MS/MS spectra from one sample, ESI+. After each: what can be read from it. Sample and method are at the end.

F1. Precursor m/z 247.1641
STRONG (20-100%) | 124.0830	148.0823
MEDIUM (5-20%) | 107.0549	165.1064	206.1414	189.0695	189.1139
Best ion formula, uncertain: C12H19N6+. A better scan would help confirm this. Some main peaks are unassigned, so the spectrum may be mixed. Observed at 12.2 min.

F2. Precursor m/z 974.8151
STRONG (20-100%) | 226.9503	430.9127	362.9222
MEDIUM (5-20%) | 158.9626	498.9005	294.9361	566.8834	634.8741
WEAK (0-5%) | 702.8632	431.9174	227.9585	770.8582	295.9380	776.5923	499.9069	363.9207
Probably not a sample metabolite as such: salt cluster ion, C14H14O28Na15+. Observed at 12.2 min.

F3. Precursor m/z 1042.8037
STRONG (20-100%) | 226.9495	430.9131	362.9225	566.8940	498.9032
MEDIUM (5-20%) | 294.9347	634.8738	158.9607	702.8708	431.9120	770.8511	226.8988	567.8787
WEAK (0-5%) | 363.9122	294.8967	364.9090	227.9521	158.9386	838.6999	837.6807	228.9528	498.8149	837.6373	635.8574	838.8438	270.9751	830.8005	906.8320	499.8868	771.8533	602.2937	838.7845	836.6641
Probably not a sample metabolite as such: salt cluster ion, C15H11O26F6Na14+. Observed at 12.2 min.

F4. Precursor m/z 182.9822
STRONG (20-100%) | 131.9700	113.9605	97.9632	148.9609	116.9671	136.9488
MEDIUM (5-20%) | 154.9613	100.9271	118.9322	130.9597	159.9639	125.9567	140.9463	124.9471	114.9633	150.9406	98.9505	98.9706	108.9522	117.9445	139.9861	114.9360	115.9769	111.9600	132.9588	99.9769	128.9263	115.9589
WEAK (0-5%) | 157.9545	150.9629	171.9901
Reads as inorganic or metal-containing ion. Observed at 12.5 min.

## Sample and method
Source given for the study: animalia
MS platform: maXis
Preparation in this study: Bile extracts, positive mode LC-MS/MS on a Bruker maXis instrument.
Method: positive mode LC-MS/MS, maXis
Material: bile
Dataset: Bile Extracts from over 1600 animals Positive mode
Keywords: Bile Acids, Animals, Bile Salts
